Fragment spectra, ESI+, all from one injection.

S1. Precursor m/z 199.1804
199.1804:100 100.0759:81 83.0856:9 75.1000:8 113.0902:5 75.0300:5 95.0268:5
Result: Small ions: 100.0759 C5H10NO+, 83.0856 C6H11+. It comes off at 4 s.

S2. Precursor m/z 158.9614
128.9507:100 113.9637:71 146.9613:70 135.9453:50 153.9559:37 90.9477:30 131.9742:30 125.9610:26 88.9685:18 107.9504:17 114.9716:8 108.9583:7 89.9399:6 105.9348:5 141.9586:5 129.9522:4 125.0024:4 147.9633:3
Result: Likely inorganic or metal-containing ion. Confidence 0.80. It comes off at 32 s.

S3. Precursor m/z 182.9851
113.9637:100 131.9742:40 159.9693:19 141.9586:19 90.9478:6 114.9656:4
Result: Likely inorganic or metal-containing ion. Confidence 0.80. It comes off at 32 s.

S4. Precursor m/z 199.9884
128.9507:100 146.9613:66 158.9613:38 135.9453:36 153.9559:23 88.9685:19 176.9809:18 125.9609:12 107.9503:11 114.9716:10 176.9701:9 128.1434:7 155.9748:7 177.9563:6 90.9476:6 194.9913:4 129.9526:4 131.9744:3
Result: Likely inorganic or metal-containing ion. Confidence 0.80. It comes off at 32 s.

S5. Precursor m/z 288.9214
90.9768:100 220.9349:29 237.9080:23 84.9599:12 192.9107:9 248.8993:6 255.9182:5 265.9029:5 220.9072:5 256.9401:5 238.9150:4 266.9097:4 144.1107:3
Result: Likely inorganic or metal-containing ion. Confidence 0.80. It comes off at 32 s.

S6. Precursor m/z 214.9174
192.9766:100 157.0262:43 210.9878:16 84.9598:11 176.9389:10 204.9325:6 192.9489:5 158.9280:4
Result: Likely inorganic or metal-containing ion. Confidence 0.80. It comes off at 33 s.

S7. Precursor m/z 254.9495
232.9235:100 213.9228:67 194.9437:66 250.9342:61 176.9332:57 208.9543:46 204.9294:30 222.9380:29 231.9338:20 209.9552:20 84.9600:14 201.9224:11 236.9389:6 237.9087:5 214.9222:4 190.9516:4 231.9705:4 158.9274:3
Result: Likely inorganic or metal-containing ion. Confidence 0.80. It comes off at 33 s.

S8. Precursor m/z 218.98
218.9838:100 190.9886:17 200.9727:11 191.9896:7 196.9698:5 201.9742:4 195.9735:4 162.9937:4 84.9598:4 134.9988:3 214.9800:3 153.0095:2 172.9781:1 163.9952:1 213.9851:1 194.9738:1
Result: Likely inorganic or metal-containing ion. A better scan would help confirm this. Confidence 0.78. It comes off at 34 s.

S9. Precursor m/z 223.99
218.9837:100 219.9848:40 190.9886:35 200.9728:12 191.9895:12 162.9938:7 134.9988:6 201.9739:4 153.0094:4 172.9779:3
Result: Likely metal adduct ion. Confidence 0.58. It comes off at 34 s.

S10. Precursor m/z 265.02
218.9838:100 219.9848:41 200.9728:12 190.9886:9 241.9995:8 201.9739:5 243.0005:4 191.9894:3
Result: Likely inorganic or metal-containing ion. Confidence 0.80. It comes off at 35 s.

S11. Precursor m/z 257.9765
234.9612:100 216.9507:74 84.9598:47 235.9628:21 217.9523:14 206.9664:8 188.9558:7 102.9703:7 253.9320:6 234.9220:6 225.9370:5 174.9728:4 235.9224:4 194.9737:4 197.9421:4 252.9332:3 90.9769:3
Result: Likely inorganic or metal-containing ion. Confidence 0.80. It comes off at 35 s.

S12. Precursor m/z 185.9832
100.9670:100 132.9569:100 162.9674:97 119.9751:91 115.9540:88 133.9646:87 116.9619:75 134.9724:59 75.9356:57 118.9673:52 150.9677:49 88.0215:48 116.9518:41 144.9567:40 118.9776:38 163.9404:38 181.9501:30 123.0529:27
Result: Likely inorganic or metal-containing ion. Confidence 0.80. It comes off at 35 s.

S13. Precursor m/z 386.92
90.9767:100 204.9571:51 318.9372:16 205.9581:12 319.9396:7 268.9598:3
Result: Likely inorganic or metal-containing ion. Confidence 0.80. It comes off at 36 s.

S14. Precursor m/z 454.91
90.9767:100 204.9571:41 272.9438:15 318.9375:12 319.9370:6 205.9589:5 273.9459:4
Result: Likely inorganic or metal-containing ion. Confidence 0.80. It comes off at 36 s.

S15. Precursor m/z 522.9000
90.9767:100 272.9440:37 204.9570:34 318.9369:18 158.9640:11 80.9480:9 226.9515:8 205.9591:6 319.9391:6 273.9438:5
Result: Likely inorganic or metal-containing ion. Confidence 0.80. It comes off at 36 s.

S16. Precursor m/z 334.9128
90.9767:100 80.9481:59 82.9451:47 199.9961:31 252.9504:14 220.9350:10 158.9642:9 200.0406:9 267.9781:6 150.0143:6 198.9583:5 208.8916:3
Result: Likely inorganic or metal-containing ion. Confidence 0.80. It comes off at 37 s.

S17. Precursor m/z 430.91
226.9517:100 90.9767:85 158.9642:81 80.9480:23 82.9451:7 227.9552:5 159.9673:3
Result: Likely inorganic or metal-containing ion. Confidence 0.80. It comes off at 37 s.

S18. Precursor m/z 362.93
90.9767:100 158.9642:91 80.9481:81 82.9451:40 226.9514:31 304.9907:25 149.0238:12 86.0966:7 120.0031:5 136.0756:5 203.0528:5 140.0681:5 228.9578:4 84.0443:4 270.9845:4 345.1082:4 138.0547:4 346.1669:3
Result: Likely inorganic or metal-containing ion. Confidence 0.80. It comes off at 37 s.

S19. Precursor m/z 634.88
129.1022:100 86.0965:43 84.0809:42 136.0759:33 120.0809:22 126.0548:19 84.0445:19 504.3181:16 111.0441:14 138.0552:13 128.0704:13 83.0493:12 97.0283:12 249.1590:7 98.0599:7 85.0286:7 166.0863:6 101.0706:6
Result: Small ions: 138.0552 C7H8NO2+, 136.0759 C8H10NO+, 129.1022 C6H13N2O+, 128.0704 C6H10NO2+, 126.0548 C6H8NO2+, 120.0809 C8H10N+, 111.0441 C6H7O2+, 101.0706 C4H9N2O+, 98.0599 C5H8NO+, 97.0283 C5H5O2+, 86.0965 C5H12N+, 85.0286 C4H5O2+, 84.0809 C5H10N+, 84.0445 C4H6NO+, 83.0493 C5H7O+. Often a marker: 136.0759 (tyrosine immonium), 120.0809 (phenylalanine immonium), 86.0965 (leucine or isoleucine immonium); isomers are possible. It comes off at 37 s.

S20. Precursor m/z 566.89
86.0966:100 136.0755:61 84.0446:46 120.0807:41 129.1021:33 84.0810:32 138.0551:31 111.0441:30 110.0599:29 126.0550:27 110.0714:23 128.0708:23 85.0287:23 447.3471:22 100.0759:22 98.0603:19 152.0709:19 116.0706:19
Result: Likely inorganic or metal-containing ion. A better scan would help confirm this. Confidence 0.61. It comes off at 37 s.

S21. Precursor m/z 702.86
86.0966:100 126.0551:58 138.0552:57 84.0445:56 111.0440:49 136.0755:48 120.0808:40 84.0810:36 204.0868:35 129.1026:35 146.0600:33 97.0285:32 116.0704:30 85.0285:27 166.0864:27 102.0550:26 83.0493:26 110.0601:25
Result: Small ions: 138.0552 C7H8NO2+, 136.0755 C8H10NO+, 129.1026 C6H13N2O+, 126.0551 C6H8NO2+, 120.0808 C8H10N+, 116.0704 C5H10NO2+, 111.0440 C6H7O2+, 110.0601 C6H8NO+, 102.0550 C4H8NO2+, 97.0285 C5H5O2+, 86.0966 C5H12N+, 85.0285 C4H5O2+, 84.0810 C5H10N+, 84.0445 C4H6NO+, 83.0493 C5H7O+. Often a marker: 136.0755 (tyrosine immonium), 120.0808 (phenylalanine immonium), 86.0966 (leucine or isoleucine immonium); isomers are possible. It comes off at 38 s.

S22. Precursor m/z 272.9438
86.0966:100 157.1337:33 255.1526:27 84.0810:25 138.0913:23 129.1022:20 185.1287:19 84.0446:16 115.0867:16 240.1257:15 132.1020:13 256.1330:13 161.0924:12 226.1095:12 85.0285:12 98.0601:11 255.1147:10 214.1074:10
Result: Likely inorganic or metal-containing ion. A better scan would help confirm this. Confidence 0.78. It comes off at 38 s.

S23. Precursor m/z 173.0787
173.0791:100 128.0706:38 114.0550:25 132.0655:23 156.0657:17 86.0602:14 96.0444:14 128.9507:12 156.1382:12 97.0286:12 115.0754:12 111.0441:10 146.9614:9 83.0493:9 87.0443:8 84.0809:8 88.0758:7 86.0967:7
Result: Small ions: 132.0655 C5H10NO3+, 128.0706 C6H10NO2+, 114.0550 C5H8NO2+, 97.0286 C5H5O2+, 96.0444 C5H6NO+. It comes off at 38 s.

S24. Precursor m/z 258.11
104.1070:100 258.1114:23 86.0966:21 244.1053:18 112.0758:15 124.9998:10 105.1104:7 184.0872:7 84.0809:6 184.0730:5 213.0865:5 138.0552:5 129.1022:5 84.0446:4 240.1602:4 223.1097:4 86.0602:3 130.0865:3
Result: Small ions: 112.0758 C6H10NO+, 104.1070 C5H14NO+, 86.0966 C5H12N+, 84.0809 C5H10N+. Often a marker: 104.1070 (choline); isomers are possible. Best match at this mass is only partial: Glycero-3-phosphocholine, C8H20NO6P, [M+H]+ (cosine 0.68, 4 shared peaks). It comes off at 39 s.

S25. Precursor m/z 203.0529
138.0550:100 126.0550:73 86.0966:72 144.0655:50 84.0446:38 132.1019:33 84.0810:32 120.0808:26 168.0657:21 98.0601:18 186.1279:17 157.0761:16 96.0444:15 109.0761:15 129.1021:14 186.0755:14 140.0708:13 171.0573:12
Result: Small ions: 157.0761 C10H9N2+, 138.0550 C7H8NO2+, 126.0550 C6H8NO2+, 98.0601 C5H8NO+, 96.0444 C5H6NO+, 84.0446 C4H6NO+. Often a marker: 84.0446 (glutamate or glutamine fragment); isomers are possible. It comes off at 39 s.

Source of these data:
Source given for the study: environmental samples
Instrument: Q Exactive
Preparation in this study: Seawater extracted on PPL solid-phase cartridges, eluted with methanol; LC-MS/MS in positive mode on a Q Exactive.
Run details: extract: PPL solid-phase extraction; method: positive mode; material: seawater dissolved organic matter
Data set: Marine DOM Hawaii K-Bay Survey
